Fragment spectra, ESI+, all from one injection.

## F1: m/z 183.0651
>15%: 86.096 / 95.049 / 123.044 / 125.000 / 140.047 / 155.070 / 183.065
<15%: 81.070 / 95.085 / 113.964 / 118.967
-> Losses from the precursor: CO to 155.070, C2H4O2 to 123.044. By mass alone: 155.070 C8H11O3+, 123.044 C7H7O2+, 95.049 C6H7O+. Formula: undetermined. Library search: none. It comes off at 227 s.

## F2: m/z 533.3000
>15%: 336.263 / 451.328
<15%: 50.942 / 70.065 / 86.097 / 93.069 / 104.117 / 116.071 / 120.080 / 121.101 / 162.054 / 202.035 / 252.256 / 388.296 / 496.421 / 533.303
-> By mass alone: 120.080 C8H10N+, 86.097 C5H12N+, 70.065 C4H8N+. Formula: undetermined. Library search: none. It comes off at 233 s.

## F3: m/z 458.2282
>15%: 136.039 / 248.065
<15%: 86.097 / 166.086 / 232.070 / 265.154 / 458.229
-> Tentative composition C24H32N3O6+. It comes off at 197 s.

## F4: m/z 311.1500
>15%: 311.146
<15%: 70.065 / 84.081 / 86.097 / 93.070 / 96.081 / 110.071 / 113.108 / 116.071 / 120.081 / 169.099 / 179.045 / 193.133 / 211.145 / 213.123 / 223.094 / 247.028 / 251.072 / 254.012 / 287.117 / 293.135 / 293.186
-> By mass alone: 113.108 C6H13N2+, 86.097 C5H12N+, 70.065 C4H8N+. Often a marker: 86.097 (leucine or isoleucine immonium), 70.065 (proline immonium); isomers are possible. Tentative formulas, best first: C17H19N4O2+ (score 0.45, explains 60%). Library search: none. It comes off at 164 s.

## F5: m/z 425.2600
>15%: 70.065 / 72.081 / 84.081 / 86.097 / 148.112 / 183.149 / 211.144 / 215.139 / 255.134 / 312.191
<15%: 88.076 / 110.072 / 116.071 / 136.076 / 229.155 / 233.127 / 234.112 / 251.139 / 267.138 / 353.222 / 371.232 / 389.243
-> By mass alone: 86.097 C5H12N+, 84.081 C5H10N+, 70.065 C4H8N+. Often a marker: 86.097 (leucine or isoleucine immonium), 84.081 (lysine or pipecolate immonium), 70.065 (proline immonium); isomers are possible. Formula: undetermined. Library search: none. It comes off at 157 s.

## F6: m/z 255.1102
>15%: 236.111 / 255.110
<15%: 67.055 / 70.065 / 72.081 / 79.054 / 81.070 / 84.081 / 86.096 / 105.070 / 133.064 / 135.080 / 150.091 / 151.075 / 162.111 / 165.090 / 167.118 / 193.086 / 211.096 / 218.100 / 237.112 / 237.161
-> Composition C13H16N2NaO2+; not identified further. This ion alone may not settle the call. It comes off at 168 s.

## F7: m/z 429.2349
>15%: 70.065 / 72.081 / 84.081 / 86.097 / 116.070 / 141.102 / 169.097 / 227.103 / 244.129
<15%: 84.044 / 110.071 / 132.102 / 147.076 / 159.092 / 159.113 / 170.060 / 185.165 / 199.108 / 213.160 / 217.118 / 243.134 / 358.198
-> By mass alone: 86.097 C5H12N+, 72.081 C4H10N+, 70.065 C4H8N+. Often a marker: 86.097 (leucine or isoleucine immonium), 70.065 (proline immonium); isomers are possible. Formula: undetermined. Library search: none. It comes off at 139 s.

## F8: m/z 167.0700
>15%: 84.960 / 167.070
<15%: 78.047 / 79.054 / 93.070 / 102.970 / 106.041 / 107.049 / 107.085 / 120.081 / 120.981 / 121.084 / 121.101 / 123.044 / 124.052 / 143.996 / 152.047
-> By mass alone: 123.044 C7H7O2+, 107.085 C8H11+, 107.049 C7H7O+. Formula: undetermined. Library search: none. It comes off at 219 s.

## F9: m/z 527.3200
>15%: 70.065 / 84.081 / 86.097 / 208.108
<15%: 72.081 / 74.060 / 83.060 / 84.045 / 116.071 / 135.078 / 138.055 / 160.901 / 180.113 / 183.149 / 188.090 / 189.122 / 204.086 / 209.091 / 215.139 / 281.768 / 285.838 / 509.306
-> By mass alone: 86.097 C5H12N+, 84.081 C5H10N+, 70.065 C4H8N+. Often a marker: 86.097 (leucine or isoleucine immonium), 84.081 (lysine or pipecolate immonium), 70.065 (proline immonium); isomers are possible. Tentative formulas, best first: C27H44N4NaO5+ (score 0.12, explains 83%). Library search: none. It comes off at 153 s.

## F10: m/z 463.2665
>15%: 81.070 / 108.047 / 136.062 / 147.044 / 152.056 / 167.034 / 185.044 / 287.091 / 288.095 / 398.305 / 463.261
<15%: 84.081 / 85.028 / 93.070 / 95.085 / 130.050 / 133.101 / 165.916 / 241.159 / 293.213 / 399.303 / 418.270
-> By mass alone: 136.062 C5H6N5+, 85.028 C4H5O2+, 81.070 C6H9+. Often a marker: 136.062 (protonated adenine); isomers are possible. Formula: undetermined. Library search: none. It comes off at 241 s.

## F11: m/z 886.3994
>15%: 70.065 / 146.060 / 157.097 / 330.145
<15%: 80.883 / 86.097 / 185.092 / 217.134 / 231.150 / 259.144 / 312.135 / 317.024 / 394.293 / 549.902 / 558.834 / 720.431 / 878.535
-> By mass alone: 157.097 C7H13N2O2+, 86.097 C5H12N+, 70.065 C4H8N+. Often a marker: 70.065 (proline immonium); isomers are possible. Formula: undetermined. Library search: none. It comes off at 223 s.

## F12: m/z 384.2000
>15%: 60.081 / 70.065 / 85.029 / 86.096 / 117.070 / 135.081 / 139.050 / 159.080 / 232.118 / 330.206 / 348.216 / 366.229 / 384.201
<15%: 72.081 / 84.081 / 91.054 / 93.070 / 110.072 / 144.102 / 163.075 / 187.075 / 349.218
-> Likely formula C19H29NO7 ([M+H]+, ion C19H30NO7+). Class: Fatty Acyls. It comes off at 171 s.

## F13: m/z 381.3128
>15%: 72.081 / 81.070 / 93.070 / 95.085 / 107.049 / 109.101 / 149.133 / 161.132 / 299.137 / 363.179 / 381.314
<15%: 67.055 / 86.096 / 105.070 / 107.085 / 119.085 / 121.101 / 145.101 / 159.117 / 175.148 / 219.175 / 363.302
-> Losses from the precursor: H2O to 363.302. By mass alone: 149.133 C11H17+, 81.070 C6H9+, 72.081 C4H10N+. Formula: undetermined. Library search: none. It comes off at 222 s.

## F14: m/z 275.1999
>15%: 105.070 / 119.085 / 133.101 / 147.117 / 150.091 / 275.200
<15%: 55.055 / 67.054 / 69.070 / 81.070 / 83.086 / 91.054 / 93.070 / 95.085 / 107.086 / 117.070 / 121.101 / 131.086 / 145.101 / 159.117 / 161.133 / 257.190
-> Losses from the precursor: H2O to 257.190. Composition C18H27O2+; not identified further. It comes off at 220 s.

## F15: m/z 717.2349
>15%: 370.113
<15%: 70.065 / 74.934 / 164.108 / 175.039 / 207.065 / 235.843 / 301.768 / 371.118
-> By mass alone: 164.108 C10H14NO+, 70.065 C4H8N+. Tentative formulas, best first: C30H41N2O18+ (score 0.16, explains 79%). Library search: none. It comes off at 133 s.

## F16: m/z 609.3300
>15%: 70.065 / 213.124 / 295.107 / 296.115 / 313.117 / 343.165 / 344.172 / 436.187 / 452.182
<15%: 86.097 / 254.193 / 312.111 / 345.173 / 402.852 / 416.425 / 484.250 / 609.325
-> By mass alone: 86.097 C5H12N+, 70.065 C4H8N+. Often a marker: 70.065 (proline immonium); isomers are possible. Formula: undetermined. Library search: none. It comes off at 207 s.

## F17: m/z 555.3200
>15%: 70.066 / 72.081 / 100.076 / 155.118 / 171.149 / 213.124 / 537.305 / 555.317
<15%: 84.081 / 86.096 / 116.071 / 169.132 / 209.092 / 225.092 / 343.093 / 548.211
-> By mass alone: 155.118 C8H15N2O+, 100.076 C5H10NO+, 70.066 C4H8N+. Often a marker: 70.066 (proline immonium); isomers are possible. Formula: undetermined. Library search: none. It comes off at 149 s.

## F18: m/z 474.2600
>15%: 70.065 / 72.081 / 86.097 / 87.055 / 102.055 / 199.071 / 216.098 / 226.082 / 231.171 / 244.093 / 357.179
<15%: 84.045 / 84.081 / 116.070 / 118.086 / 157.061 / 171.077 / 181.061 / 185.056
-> By mass alone: 86.097 C5H12N+, 72.081 C4H10N+, 70.065 C4H8N+. Often a marker: 86.097 (leucine or isoleucine immonium), 70.065 (proline immonium); isomers are possible. Formula: undetermined. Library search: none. It comes off at 139 s.

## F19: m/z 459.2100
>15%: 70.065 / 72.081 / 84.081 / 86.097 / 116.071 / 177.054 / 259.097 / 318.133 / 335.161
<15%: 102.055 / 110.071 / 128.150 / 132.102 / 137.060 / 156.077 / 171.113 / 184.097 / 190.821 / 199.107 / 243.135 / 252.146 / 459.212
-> By mass alone: 86.097 C5H12N+, 72.081 C4H10N+, 70.065 C4H8N+. Often a marker: 86.097 (leucine or isoleucine immonium), 70.065 (proline immonium); isomers are possible. Formula: undetermined. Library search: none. It comes off at 146 s.

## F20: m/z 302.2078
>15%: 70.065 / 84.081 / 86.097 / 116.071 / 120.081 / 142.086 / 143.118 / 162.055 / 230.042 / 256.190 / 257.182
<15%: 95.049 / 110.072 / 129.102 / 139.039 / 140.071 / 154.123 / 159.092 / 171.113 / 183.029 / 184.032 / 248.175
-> Likely formula C14H27N3O4 ([M+H]+, ion C14H28N3O4+). This scan alone may not settle the call. It comes off at 163 s.

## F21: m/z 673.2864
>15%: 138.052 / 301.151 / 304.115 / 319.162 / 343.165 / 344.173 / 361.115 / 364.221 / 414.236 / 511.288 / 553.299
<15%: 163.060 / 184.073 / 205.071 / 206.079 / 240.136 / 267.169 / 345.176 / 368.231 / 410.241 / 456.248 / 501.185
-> Tentative composition C34H42N4NaO9+. This scan alone may not settle the call. It comes off at 204 s.

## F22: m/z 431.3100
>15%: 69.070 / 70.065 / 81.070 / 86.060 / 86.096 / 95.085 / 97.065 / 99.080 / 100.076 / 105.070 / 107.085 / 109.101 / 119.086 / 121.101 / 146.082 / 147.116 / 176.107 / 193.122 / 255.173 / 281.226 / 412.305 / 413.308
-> By mass alone: 109.101 C8H13+, 81.070 C6H9+, 70.065 C4H8N+. Often a marker: 70.065 (proline immonium); isomers are possible. Tentative formulas, best first: C22H43N2O6+ (score 0.22, explains 87%). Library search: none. It comes off at 224 s.

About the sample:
Sample origin: Homo sapiens
Mass spectrometer: Q Exactive
Study design: A practice dataset for characterizing human fecal extracts. Feces were resuspended in different solvents (acetonitrile or methanol) at two concentrations (5 and 50), with solvent controls, blank injections, washes and a standard mix.
Preparation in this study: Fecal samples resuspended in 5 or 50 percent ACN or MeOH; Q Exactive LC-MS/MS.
Material: feces
Extract: 5% methanol
Data set: Fecal characterization test dataset
Tags: feces
